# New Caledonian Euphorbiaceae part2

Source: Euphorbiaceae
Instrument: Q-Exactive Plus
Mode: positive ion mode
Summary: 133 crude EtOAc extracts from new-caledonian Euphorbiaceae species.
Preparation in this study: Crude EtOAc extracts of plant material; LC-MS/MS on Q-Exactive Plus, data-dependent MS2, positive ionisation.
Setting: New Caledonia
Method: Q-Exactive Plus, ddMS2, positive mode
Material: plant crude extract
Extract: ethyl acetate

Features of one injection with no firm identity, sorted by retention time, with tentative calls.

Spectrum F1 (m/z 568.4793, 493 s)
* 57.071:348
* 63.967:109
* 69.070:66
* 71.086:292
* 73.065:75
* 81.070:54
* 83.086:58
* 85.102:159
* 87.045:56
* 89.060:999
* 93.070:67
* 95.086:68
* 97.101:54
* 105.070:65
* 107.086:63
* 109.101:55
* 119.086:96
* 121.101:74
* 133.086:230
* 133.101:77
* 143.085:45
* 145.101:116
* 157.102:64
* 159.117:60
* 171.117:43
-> Low-mass fragments fit 145.101 C11H13+, 133.101 C10H13+, 133.086 C6H13O3+, 119.086 C9H11+, 89.060 C4H9O2+, 85.102 C6H13+, 73.065 C4H9O+, 71.086 C5H11+. Possible markers: 133.086 (polyethylene glycol unit), 89.060 (polyethylene glycol unit). No confident formula. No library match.

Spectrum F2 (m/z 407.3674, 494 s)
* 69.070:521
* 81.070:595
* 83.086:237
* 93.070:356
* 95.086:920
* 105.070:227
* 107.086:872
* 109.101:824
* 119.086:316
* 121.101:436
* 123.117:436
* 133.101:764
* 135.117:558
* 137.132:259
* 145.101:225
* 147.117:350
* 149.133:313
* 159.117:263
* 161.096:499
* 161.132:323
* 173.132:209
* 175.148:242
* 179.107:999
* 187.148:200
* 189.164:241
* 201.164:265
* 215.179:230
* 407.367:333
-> Low-mass fragments fit 135.117 C10H15+, 133.101 C10H13+, 123.117 C9H15+, 109.101 C8H13+, 107.086 C8H11+, 95.086 C7H11+, 81.070 C6H9+, 69.070 C5H9+. No confident formula. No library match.

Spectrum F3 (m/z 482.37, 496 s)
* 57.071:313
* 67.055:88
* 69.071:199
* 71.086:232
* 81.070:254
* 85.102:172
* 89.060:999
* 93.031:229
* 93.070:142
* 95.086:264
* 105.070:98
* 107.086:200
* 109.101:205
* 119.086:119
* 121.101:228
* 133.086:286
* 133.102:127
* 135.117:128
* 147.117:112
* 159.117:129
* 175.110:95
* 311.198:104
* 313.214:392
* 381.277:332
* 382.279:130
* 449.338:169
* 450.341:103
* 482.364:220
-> Low-mass fragments fit 133.086 C6H13O3+, 109.101 C8H13+, 107.086 C8H11+, 95.086 C7H11+, 89.060 C4H9O2+, 85.102 C6H13+, 81.070 C6H9+, 71.086 C5H11+. Possible markers: 133.086 (polyethylene glycol unit), 89.060 (polyethylene glycol unit). No confident formula. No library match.

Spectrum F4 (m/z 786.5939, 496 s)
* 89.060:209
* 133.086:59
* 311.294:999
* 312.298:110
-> Low-mass fragments fit 133.086 C6H13O3+, 89.060 C4H9O2+. Possible markers: 89.060 (polyethylene glycol unit). No confident formula. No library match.

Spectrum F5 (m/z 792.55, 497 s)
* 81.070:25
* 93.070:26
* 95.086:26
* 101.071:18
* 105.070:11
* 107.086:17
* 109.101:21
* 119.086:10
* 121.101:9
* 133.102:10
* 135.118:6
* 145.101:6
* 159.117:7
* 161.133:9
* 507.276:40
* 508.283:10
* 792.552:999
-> Low-mass fragments fit 119.086 C9H11+, 109.101 C8H13+, 107.086 C8H11+, 105.070 C8H9+, 101.071 C4H9N2O+, 95.086 C7H11+, 93.070 C7H9+, 81.070 C6H9+. No confident formula. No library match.

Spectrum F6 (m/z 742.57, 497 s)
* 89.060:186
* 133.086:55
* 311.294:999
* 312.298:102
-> Low-mass fragments fit 133.086 C6H13O3+, 89.060 C4H9O2+. Possible markers: 89.060 (polyethylene glycol unit). No confident formula. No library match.

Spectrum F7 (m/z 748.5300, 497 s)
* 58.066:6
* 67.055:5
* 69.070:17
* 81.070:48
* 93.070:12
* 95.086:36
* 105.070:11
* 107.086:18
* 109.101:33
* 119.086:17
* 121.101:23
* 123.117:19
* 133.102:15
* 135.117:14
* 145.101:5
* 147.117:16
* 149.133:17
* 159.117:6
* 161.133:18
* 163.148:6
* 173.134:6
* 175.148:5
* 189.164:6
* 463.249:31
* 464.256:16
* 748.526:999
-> Low-mass fragments fit 161.133 C12H17+, 149.133 C11H17+, 123.117 C9H15+, 119.086 C9H11+, 109.101 C8H13+, 107.086 C8H11+, 95.086 C7H11+, 81.070 C6H9+. No confident formula. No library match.

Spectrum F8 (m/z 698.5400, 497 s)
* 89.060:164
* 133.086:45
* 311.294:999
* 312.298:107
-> Low-mass fragments fit 89.060 C4H9O2+. Possible markers: 89.060 (polyethylene glycol unit). No confident formula. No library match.

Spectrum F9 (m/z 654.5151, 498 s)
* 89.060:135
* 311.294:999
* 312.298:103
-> Low-mass fragments fit 89.060 C4H9O2+. No confident formula. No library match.

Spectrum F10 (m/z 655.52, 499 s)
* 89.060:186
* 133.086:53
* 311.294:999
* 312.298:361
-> [M+NH4]+ of C34H68O10; a weak lead is CCCCCCCCCCCCCCCCCC(=O)OCCOCCOCCOCCOCCOCCOCCOCCO or something close to it. What was isolated is the M+1 isotope of that ion.

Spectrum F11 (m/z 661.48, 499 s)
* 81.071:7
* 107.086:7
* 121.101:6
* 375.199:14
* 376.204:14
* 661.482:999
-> Best ion formula, uncertain: C34H68NaO10+. What was isolated is the M+2 isotope of that ion.

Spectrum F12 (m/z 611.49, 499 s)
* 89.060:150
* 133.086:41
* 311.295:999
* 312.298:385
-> Best ion formula, uncertain: C32H68NO9+. What was isolated is the M+1 isotope of that ion.

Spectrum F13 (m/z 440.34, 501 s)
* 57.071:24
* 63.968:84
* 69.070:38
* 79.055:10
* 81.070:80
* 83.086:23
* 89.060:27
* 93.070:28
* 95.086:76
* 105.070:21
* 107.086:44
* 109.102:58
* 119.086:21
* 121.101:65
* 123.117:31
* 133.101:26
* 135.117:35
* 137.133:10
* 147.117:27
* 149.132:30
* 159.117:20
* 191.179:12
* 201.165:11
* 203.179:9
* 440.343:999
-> Low-mass fragments fit 149.132 C11H17+, 135.117 C10H15+, 123.117 C9H15+, 109.102 C8H13+, 107.086 C8H11+, 95.086 C7H11+, 81.070 C6H9+, 69.070 C5H9+. No confident formula. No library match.

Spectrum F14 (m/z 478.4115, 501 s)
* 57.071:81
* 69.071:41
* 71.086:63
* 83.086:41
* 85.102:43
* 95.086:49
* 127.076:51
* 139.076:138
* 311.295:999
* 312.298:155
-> Low-mass fragments fit 127.076 C7H11O2+, 71.086 C5H11+. No confident formula. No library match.

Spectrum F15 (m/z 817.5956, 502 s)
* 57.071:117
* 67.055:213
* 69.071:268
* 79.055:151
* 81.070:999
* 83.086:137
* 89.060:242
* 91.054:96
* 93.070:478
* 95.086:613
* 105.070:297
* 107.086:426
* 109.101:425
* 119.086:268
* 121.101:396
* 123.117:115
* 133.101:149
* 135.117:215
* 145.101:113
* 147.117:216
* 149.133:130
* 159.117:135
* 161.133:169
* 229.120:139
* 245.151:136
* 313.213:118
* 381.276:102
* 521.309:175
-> Low-mass fragments fit 119.086 C9H11+, 109.101 C8H13+, 107.086 C8H11+, 105.070 C8H9+, 95.086 C7H11+, 93.070 C7H9+, 81.070 C6H9+, 69.071 C5H9+. No confident formula. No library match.

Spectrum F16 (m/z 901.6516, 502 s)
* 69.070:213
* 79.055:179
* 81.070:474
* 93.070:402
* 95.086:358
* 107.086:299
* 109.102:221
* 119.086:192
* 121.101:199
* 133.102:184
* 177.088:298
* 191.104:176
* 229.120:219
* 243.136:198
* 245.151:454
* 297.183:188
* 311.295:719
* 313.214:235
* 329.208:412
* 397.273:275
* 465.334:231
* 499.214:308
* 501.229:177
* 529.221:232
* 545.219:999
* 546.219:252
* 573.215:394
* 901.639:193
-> Low-mass fragments fit 133.102 C10H13+, 119.086 C9H11+, 109.102 C8H13+, 107.086 C8H11+, 95.086 C7H11+, 93.070 C7H9+, 81.070 C6H9+, 69.070 C5H9+. No confident formula. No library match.

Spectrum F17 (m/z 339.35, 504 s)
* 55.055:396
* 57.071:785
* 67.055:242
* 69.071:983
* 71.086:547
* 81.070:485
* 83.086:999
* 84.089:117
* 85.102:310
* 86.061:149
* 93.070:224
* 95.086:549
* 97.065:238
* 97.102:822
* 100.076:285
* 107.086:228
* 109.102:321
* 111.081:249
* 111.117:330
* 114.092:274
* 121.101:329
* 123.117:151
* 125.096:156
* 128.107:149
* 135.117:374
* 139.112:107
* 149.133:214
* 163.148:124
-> Low-mass fragments fit 135.117 C10H15+, 111.117 C8H15+, 97.102 C7H13+, 95.086 C7H11+, 83.086 C6H11+, 81.070 C6H9+, 71.086 C5H11+, 69.071 C5H9+. No confident formula. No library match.

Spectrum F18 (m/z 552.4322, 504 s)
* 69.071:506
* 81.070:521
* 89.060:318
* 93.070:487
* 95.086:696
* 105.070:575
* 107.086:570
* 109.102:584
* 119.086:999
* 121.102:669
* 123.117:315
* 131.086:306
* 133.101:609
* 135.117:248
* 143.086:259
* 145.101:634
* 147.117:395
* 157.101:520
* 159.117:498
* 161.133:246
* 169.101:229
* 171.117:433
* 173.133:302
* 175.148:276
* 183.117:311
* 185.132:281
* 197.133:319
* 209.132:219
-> Low-mass fragments fit 145.101 C11H13+, 133.101 C10H13+, 119.086 C9H11+, 109.102 C8H13+, 107.086 C8H11+, 105.070 C8H9+, 95.086 C7H11+, 81.070 C6H9+. No confident formula. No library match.

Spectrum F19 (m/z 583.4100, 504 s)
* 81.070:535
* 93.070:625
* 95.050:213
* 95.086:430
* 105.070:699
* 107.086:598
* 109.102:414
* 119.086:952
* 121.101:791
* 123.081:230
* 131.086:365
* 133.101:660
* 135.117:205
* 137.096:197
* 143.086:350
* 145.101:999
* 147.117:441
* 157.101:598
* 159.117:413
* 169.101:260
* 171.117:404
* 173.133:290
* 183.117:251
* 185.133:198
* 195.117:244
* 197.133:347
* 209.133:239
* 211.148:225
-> Low-mass fragments fit 157.101 C12H13+, 145.101 C11H13+, 133.101 C10H13+, 119.086 C9H11+, 107.086 C8H11+, 105.070 C8H9+, 93.070 C7H9+, 81.070 C6H9+. No confident formula. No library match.
